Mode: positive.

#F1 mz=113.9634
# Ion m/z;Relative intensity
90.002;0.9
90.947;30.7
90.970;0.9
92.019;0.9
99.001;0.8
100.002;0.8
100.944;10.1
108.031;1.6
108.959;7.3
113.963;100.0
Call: Likely inorganic or metal-containing ion. Estimated probability 0.80. Retention time: 14.8 min.

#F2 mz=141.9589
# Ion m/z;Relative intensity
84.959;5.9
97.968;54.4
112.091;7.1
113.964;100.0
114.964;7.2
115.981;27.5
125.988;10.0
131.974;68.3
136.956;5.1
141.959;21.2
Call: Likely inorganic or metal-containing ion. Estimated probability 0.80. Retention time: 14.8 min.

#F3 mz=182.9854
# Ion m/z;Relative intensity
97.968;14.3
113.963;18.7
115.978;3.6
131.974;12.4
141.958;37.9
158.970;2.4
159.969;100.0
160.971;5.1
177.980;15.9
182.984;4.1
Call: Likely inorganic or metal-containing ion. Estimated probability 0.80. Retention time: 14.9 min.

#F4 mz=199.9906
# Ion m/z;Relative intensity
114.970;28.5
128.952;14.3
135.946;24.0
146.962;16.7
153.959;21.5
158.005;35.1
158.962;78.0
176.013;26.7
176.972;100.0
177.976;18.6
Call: Likely inorganic or metal-containing ion. Estimated probability 0.80. Retention time: 14.9 min.

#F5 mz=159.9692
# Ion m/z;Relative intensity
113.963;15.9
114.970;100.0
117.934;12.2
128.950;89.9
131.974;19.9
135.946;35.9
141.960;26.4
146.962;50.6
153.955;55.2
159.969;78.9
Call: Likely inorganic or metal-containing ion. Estimated probability 0.80. Retention time: 14.8 min.

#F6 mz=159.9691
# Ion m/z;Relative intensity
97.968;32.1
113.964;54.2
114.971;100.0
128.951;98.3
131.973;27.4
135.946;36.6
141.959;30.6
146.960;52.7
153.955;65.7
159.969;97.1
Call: Likely inorganic or metal-containing ion. Estimated probability 0.80. Retention time: 14.8 min.

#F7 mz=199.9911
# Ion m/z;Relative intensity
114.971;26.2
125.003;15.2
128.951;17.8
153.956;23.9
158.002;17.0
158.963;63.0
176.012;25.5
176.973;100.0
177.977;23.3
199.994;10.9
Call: Likely inorganic or metal-containing ion. Estimated probability 0.80. Retention time: 14.9 min.

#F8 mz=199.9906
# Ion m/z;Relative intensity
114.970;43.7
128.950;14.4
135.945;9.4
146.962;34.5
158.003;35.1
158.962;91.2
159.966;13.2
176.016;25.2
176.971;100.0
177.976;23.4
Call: Likely inorganic or metal-containing ion. Estimated probability 0.80. Retention time: 14.9 min.

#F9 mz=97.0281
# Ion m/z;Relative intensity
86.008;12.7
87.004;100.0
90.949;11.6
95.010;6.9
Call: Ion formula probably C5H5O2+. A better scan would help confirm this. Retention time: 14.9 min.

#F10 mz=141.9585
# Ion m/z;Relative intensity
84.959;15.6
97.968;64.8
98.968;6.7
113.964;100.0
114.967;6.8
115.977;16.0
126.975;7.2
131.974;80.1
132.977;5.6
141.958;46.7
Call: Likely inorganic or metal-containing ion. Estimated probability 0.80. Retention time: 14.8 min.

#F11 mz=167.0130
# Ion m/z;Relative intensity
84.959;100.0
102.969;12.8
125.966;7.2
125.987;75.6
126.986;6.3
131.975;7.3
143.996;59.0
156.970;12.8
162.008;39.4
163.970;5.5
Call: Likely inorganic or metal-containing ion. Estimated probability 0.80. Retention time: 14.9 min.

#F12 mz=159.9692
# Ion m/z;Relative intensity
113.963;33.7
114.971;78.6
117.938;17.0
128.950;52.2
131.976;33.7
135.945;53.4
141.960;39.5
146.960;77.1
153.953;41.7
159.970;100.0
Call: Likely inorganic or metal-containing ion. Estimated probability 0.80. Retention time: 14.9 min.

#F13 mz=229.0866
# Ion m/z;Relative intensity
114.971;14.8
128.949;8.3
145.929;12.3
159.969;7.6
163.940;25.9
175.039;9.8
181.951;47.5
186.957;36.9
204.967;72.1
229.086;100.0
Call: Likely formula C14H12O3 ([M+H]+, ion C14H13O3+). Much of the strong signal is not assigned to this ion. Retention time: 14.9 min.

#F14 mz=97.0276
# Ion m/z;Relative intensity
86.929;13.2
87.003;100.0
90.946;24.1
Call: Ion formula probably C5H5O2+. A better scan would help confirm this. Much of the strong signal is not assigned to this ion. Retention time: 15.0 min.

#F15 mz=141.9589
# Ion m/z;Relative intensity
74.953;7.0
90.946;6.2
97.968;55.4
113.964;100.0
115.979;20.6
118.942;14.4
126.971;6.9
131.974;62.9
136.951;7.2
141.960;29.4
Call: Likely inorganic or metal-containing ion. Estimated probability 0.80. Retention time: 14.8 min.

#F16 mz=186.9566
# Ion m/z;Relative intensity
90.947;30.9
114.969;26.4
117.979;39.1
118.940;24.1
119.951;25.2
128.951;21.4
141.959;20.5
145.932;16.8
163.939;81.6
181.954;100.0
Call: Likely inorganic or metal-containing ion. Estimated probability 0.80. Retention time: 15.0 min.

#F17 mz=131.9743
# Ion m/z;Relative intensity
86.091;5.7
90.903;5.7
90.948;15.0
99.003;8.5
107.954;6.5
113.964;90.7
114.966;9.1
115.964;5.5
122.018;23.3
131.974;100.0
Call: Likely inorganic or metal-containing ion. Estimated probability 0.80. Retention time: 14.8 min.

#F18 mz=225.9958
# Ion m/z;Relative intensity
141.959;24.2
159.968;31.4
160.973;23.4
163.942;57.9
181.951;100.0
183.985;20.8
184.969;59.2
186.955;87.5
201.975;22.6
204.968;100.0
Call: Likely inorganic or metal-containing ion. A better scan would help confirm this. Estimated probability 0.78. Retention time: 14.9 min.

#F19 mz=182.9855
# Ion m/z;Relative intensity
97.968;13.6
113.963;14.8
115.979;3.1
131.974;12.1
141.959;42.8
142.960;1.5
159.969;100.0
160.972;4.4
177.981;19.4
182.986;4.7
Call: Likely inorganic or metal-containing ion. Estimated probability 0.80. Retention time: 14.9 min.

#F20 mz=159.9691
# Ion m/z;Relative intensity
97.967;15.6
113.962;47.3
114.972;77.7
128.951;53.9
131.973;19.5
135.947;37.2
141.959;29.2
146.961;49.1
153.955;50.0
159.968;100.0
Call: Likely inorganic or metal-containing ion. Estimated probability 0.80. Retention time: 14.9 min.

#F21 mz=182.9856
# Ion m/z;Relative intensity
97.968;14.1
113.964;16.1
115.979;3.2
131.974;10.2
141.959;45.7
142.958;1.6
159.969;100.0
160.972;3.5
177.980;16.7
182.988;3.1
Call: Likely inorganic or metal-containing ion. Estimated probability 0.80. Retention time: 14.9 min.

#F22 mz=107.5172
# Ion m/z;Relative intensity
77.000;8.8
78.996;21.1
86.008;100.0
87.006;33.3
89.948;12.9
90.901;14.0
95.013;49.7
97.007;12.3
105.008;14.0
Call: Unknown. Retention time: 14.8 min.

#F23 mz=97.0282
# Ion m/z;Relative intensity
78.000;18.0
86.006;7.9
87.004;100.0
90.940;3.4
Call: Ion formula probably C5H5O2+. A better scan would help confirm this. Much of the strong signal is not assigned to this ion. Retention time: 14.8 min.

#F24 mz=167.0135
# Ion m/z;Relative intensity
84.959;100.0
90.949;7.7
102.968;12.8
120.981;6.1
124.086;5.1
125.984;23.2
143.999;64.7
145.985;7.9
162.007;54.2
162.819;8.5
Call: Likely inorganic or metal-containing ion. Estimated probability 0.80. Retention time: 14.9 min.

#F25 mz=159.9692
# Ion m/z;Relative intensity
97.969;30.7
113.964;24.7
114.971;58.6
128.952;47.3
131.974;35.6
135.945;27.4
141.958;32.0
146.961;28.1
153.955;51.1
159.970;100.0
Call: Likely inorganic or metal-containing ion. Estimated probability 0.80. Retention time: 14.8 min.

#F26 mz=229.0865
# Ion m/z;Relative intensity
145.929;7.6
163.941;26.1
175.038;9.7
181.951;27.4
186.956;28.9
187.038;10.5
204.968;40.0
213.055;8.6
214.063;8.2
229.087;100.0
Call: Likely formula C14H12O3 ([M+H]+, ion C14H13O3+). Much of the strong signal is not assigned to this ion. Retention time: 14.9 min.

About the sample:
Organism: Citrus sinensis
MS platform: maXis 4G
Study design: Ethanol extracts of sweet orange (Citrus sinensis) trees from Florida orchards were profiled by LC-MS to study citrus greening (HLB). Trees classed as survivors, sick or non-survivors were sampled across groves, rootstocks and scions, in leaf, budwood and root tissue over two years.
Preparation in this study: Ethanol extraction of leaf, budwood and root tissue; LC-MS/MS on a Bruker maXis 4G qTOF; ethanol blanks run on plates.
Material: Budwood
Extract: ethanol
Genotype: rootstock Sour Orange
Health: Sick
Setting: orchard grove
Disease rating: 4.5
Strain: Parson Brown scion
Study: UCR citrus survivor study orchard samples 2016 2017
